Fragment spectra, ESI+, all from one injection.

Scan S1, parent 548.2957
184.073:100 185.077:26 363.289:13 86.096:11[C5H12N+] 186.078:8 125.000:5 364.292:4
Best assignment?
Tentative composition C24H48NNaO9P+. This ion alone may not settle the call. Estimated probability 0.84. Elutes at 214 s.

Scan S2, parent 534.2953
104.107:100[C5H14NO+] 184.073:59 86.096:28[C5H12N+] 475.223:14[C21H41KO7P+ loss of C3H9N] 162.956:8[C2H5KO4P+] 534.294:6[C24H50KNO7P+ (precursor)] 476.226:5 105.110:4
Annotation?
Probably LPC 16:0 or its isomer PC O-16:0, C24H50NO7P, as [M+K]+. A better scan would help confirm this. Estimated probability 0.71. Elutes at 216 s.

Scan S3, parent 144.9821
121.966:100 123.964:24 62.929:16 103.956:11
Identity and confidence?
Reads as inorganic or metal-containing ion. Estimated probability 0.80. Elutes at 218 s.

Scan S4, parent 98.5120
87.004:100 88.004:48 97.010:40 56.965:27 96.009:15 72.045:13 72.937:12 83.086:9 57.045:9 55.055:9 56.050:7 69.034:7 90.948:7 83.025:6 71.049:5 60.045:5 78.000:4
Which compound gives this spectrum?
Unassigned. Elutes at 220 s.

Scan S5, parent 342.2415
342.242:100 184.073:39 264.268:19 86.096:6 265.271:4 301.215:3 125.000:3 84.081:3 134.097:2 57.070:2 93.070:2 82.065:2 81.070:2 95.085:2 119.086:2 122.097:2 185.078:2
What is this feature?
Small ions: 134.097 C9H12N+, 93.070 C7H9+, 86.096 C5H12N+, 84.081 C5H10N+, 82.065 C5H8N+, 81.070 C6H9+, 57.070 C4H9+. Elutes at 223 s.

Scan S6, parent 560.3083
104.107:100[C5H14NO+] 86.096:86[C5H12N+] 162.956:66[C2H5KO4P+] 501.238:50[C23H43KO7P+ loss of C3H9N] 560.310:20[C26H52KNO7P+ (precursor)] 502.243:15 184.073:15 485.301:8[C26H46O6P+ loss of H6KNO] 339.296:6 503.284:5 87.101:5 105.111:5
What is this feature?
Ion C26H52KNO7P+, likely [M+K]+ of C26H52NO7P; structure open. Estimated probability 0.91. Elutes at 224 s.

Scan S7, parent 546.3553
184.073:100[C5H15NO4P+] 104.107:55[C5H14NO+] 86.096:17[C5H12N+] 125.000:6[C2H6O4P+] 185.077:6 546.355:5[C28H53NO7P+ (precursor)]
What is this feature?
Probably LPC 20:3, C28H52NO7P, as [M+H]+. Estimated probability 0.72. Elutes at 225 s.

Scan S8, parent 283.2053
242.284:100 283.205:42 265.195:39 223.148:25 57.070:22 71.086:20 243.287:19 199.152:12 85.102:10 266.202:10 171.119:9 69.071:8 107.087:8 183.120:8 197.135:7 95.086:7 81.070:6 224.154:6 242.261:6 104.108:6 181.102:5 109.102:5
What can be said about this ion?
Tentative composition C20H27O+. Elutes at 225 s.

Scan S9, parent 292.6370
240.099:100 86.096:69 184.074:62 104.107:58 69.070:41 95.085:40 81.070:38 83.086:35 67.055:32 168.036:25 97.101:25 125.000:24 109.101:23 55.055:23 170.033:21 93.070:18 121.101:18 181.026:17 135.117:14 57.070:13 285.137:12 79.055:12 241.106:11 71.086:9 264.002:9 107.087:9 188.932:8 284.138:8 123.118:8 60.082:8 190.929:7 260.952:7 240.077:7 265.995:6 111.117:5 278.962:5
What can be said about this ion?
Small ions: 86.096 C5H12N+, 83.086 C6H11+, 81.070 C6H9+, 79.055 C6H7+, 71.086 C5H11+, 69.070 C5H9+, 67.055 C5H7+, 60.082 C3H10N+, 57.070 C4H9+, 55.055 C4H7+. Elutes at 226 s.

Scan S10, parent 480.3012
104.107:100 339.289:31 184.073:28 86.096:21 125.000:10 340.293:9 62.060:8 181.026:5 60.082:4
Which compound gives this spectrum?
Small ions: 104.107 C5H14NO+, 86.096 C5H12N+, 62.060 C2H8NO+. Often a marker: 104.107 (choline); isomers are possible. Elutes at 232 s.

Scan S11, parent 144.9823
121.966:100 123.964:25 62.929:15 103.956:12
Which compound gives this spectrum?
Reads as inorganic or metal-containing ion. Estimated probability 0.80. Elutes at 239 s.

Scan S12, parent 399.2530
85.028:100[C4H5O2+] 341.178:60 199.073:41[C6H16O5P+] 359.189:40 57.070:32[C4H9+] 101.096:19[C6H13O+] 299.161:14[C12H28O6P+] 55.055:13[C4H7+] 83.086:13[C6H11+] 60.081:11 342.181:10 184.073:8 360.192:7 71.086:7[C5H11+] 98.985:6[H4O4P+] 377.199:6 143.011:5[C2H8O5P+] 341.274:5 129.055:5[C6H9O3+] 86.097:5
What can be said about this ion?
[M+H]+ of C18H39O7P; best candidate, uncertain: Tri(butoxyethyl)phosphate, CCCCOCCOP(=O)(OCCOCCCC)OCCOCCCC. A better scan would help confirm this. Estimated probability 0.60. Elutes at 239 s.
Ranked candidates for C18H39O7P [M+H]+: 60% Tri(butoxyethyl)phosphate, CCCCOCCOP(=O)(OCCOCCCC)OCCOCCCC; 4% tris[2-(2-methylpropoxy)ethyl] phosphate, CC(C)COCCOP(=O)(OCCOCC(C)C)OCCOCC(C)C; 3% tris(2-butan-2-yloxyethyl) phosphate, CCC(C)OCCOP(=O)(OCCOC(C)CC)OCCOC(C)CC; 33% other

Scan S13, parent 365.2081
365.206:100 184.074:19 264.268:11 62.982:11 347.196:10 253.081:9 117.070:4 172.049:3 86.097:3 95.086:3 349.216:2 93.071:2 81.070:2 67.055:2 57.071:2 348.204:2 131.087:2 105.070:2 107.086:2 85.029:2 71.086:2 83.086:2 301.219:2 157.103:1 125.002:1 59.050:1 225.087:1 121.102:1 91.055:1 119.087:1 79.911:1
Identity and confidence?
Mass differences fit H2O to 347.196. Small ions: 121.102 C9H13+, 119.087 C9H11+, 117.070 C9H9+, 107.086 C8H11+, 105.070 C8H9+, 95.086 C7H11+, 93.071 C7H9+, 91.055 C7H7+, 86.097 C5H12N+, 85.029 C4H5O2+, 83.086 C6H11+, 81.070 C6H9+, 71.086 C5H11+, 67.055 C5H7+, 59.050 C3H7O+, 57.071 C4H9+. Elutes at 240 s.

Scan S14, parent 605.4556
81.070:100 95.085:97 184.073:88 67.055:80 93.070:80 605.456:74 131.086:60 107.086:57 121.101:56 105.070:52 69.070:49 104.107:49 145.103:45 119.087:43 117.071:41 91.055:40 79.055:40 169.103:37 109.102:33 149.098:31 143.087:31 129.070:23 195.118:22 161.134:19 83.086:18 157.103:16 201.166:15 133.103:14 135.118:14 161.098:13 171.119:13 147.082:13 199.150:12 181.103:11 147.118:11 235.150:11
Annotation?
Small ions: 161.134 C12H17+, 135.118 C10H15+, 133.103 C10H13+, 131.086 C10H11+, 129.070 C10H9+, 121.101 C9H13+, 117.071 C9H9+, 109.102 C8H13+, 107.086 C8H11+, 105.070 C8H9+, 104.107 C5H14NO+, 95.085 C7H11+, 93.070 C7H9+, 91.055 C7H7+, 83.086 C6H11+, 81.070 C6H9+, 79.055 C6H7+, 69.070 C5H9+, 67.055 C5H7+. Often a marker: 104.107 (choline), 91.055 (benzyl or tropylium); isomers are possible. Elutes at 242 s.

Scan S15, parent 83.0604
56.050:100[C3H6N+ loss of HCN] 83.060:51[C4H7N2+ (precursor)] 56.965:19 60.958:14 71.029:9 55.055:6
Best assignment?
[M+H]+ of C4H6N2; best candidate, uncertain: Fomepizole, Cc1cn[nH]c1. Estimated probability 0.51. Elutes at 245 s.
Ranked candidates for C4H6N2 [M+H]+: 51% Fomepizole, Cc1cn[nH]c1; 7% 4-methylimidazole, Cc1cnc[nH]1; 42% other

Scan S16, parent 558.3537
104.107:100[C5H14NO+] 499.280:23[C24H45NaO7P+ loss of C3H9N] 86.096:20[C5H12N+] 146.984:13[C4H4O4P+] 500.284:8 558.355:7[C27H54NNaO7P+ (precursor)] 105.111:6 184.076:4[C12H10NO+]
What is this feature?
A weak lead: LPC 19:1, C27H54NO7P, [M+Na]+. Estimated probability 0.50. Elutes at 246 s.

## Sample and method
Sample origin: Mus musculus
Instrument: Q-Exactive
Preparation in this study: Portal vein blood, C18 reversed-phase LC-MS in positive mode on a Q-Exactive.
Treatment: intermittent hypoxia (IHH)
Genotype: LDLR knockout
Material: portal vein blood
Latitude and longitude as deposited: 32.84 N, 117.26 W
Time: 6 weeks
Medium: high-fat diet
Method: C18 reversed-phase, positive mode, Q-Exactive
Project: Mouse Blood Metabolites
